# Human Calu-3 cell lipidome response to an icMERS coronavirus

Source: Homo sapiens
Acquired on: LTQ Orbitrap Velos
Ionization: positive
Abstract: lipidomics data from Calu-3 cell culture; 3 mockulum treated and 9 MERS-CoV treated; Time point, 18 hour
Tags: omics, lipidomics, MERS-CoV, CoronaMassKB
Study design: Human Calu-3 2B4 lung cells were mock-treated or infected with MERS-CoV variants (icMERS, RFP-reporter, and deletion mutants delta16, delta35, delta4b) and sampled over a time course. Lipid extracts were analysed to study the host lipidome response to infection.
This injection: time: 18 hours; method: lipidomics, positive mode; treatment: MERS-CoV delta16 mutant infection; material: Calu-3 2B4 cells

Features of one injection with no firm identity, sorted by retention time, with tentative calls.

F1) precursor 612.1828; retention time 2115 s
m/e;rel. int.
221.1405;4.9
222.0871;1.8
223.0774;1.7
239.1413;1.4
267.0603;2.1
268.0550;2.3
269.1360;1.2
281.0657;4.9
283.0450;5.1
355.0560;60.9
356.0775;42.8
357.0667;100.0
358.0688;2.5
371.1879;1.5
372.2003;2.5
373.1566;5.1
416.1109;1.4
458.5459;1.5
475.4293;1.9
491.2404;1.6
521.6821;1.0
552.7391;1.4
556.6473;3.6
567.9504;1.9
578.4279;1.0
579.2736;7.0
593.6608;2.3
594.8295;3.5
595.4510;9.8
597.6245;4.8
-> Formula candidates: C29H30N3O12+, score 0.09. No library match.

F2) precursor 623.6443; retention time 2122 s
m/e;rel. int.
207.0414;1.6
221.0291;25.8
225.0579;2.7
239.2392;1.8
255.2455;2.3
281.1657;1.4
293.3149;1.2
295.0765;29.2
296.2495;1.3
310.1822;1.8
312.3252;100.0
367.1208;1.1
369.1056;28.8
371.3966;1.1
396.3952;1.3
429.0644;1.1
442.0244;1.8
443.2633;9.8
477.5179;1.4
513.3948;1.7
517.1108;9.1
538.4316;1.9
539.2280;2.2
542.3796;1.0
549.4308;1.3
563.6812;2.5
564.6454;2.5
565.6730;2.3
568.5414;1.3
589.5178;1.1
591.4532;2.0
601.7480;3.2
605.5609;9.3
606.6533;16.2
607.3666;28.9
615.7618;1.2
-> Ion formula probably C40H83N2O2+.

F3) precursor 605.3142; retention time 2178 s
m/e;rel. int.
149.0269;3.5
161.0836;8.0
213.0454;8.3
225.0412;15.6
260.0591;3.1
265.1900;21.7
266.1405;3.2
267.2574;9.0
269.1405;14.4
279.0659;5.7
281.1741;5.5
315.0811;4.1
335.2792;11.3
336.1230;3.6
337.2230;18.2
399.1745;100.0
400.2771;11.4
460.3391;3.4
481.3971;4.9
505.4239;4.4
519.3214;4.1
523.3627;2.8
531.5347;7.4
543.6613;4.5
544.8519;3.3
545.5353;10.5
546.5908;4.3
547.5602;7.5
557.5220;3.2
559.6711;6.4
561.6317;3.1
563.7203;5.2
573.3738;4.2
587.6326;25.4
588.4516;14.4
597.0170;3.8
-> Ion formula probably C33H51O6P2+. This scan alone may not settle the call.

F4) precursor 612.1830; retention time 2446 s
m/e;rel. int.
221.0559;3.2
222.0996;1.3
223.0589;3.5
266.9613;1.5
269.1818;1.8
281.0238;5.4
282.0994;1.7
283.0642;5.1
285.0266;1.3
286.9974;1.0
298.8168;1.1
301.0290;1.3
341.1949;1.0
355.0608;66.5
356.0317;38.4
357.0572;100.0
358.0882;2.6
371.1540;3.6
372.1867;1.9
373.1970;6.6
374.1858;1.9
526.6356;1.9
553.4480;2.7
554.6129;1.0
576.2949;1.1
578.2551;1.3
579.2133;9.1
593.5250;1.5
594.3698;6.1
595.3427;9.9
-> Likely siloxane background ion. This scan alone may not settle the call. Estimated probability 0.93.

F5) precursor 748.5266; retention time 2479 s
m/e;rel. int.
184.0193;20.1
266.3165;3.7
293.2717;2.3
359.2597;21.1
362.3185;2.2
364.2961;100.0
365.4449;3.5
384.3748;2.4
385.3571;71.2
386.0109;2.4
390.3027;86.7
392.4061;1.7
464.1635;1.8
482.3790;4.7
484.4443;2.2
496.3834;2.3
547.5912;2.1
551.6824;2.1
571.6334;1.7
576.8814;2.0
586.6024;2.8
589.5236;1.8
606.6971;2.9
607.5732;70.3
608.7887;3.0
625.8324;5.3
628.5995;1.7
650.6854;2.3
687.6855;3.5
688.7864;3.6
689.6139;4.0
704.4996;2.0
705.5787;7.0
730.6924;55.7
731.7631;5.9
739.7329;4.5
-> Ion formula probably C43H75NO7P+.

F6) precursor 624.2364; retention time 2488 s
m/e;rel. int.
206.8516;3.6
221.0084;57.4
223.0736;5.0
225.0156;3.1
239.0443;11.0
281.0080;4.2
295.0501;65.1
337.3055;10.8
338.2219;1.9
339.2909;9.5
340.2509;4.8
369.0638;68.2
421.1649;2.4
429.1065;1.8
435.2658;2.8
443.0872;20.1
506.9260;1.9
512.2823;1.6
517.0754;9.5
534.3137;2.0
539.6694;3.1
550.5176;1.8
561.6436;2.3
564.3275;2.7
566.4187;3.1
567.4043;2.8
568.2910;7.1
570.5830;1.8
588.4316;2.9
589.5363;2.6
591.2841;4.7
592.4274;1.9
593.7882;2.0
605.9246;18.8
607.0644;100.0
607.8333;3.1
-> Likely siloxane background ion. This scan alone may not settle the call. Estimated probability 0.93.

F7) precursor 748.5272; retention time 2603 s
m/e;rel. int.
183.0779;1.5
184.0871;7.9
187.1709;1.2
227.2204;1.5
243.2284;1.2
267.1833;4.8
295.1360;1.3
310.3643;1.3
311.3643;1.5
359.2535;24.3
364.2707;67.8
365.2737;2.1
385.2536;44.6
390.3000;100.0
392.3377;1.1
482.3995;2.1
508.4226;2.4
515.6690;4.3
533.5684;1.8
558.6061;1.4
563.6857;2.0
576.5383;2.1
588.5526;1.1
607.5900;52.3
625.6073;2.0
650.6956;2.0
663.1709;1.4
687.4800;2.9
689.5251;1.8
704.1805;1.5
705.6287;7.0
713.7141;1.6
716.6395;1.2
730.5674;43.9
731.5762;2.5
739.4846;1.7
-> Ion formula probably C43H75NO7P+.

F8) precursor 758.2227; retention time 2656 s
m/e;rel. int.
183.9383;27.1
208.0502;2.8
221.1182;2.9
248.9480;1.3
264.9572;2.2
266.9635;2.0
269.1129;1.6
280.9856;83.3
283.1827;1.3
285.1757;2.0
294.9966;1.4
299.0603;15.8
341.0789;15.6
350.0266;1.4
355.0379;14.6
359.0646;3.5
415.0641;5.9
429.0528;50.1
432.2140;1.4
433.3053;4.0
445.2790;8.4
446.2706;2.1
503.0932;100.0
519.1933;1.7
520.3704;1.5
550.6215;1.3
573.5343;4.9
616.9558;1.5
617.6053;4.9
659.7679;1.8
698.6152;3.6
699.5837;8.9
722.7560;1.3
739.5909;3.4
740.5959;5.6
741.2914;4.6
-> Likely siloxane background ion. This scan alone may not settle the call. Estimated probability 0.93.

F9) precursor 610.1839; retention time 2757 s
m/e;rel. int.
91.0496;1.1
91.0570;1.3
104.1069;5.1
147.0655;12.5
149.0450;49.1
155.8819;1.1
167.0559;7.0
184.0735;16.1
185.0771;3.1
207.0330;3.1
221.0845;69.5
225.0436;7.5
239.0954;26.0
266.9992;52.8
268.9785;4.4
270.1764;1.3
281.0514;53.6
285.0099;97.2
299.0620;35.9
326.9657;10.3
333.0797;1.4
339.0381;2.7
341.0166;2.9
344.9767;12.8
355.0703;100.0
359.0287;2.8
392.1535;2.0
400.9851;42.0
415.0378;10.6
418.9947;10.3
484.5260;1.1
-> Low-mass fragments fit 147.0655 C6H11O4+, 104.1069 C5H14NO+. No formula scored well. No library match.

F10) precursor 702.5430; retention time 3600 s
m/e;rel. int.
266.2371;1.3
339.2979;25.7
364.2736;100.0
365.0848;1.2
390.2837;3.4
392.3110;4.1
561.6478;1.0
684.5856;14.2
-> Ion formula probably C39H77NO7P+. Estimated probability 0.87.

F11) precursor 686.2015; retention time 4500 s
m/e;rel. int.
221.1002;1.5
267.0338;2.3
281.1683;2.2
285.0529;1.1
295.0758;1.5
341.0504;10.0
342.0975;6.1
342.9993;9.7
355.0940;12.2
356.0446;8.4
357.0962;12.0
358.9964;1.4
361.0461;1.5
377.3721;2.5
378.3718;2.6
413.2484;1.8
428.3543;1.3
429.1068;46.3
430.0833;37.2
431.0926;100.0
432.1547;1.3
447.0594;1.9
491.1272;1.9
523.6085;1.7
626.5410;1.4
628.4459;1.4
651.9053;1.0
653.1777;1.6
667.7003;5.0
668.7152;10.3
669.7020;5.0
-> Likely siloxane background ion. This scan alone may not settle the call. Estimated probability 0.93.

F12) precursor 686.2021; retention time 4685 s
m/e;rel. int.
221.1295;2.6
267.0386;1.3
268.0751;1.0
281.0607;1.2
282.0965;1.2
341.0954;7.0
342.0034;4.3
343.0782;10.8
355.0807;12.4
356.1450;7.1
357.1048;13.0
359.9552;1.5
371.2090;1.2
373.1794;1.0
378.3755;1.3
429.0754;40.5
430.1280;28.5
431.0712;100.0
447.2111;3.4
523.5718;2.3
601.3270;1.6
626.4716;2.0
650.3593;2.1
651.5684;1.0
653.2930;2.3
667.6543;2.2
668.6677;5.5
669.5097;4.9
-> Likely siloxane background ion. This scan alone may not settle the call. Estimated probability 0.93.

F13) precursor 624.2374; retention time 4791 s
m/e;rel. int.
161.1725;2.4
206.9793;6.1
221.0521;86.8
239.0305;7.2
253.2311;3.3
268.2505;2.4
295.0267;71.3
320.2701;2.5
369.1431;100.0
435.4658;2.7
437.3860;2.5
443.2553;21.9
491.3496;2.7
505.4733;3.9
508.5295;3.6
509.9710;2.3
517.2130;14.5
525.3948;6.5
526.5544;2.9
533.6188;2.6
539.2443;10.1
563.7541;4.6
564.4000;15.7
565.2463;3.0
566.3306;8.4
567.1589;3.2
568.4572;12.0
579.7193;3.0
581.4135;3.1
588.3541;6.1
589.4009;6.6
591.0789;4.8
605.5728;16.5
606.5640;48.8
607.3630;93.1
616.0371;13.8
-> Likely siloxane background ion. This scan alone may not settle the call. Estimated probability 0.93.

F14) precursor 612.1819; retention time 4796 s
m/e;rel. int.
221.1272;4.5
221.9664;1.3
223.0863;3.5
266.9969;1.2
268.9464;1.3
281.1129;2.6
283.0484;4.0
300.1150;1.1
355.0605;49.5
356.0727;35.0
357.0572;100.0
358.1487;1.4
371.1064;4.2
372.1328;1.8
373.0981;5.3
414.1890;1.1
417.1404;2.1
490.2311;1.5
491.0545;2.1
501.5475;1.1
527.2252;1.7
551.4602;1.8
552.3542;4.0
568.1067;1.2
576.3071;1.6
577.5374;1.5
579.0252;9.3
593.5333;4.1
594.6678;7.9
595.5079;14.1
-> Formula candidates: C29H30N3O12+, score 0.14. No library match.

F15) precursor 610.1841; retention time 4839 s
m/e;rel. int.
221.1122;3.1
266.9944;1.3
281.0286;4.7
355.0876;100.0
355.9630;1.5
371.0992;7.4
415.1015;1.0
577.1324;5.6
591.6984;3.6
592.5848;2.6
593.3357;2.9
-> Likely siloxane background ion. This scan alone may not settle the call. Estimated probability 0.93.

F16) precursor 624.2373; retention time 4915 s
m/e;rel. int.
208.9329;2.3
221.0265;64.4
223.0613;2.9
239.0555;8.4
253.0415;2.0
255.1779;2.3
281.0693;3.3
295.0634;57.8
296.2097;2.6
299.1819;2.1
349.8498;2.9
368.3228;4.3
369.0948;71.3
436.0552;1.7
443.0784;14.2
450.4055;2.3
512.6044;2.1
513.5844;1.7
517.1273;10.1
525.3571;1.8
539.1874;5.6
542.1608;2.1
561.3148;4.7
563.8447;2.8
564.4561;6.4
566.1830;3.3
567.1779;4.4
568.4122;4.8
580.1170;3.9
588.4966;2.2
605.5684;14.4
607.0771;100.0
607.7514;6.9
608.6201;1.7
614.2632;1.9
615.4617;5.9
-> Likely siloxane background ion. This scan alone may not settle the call. Estimated probability 0.93.
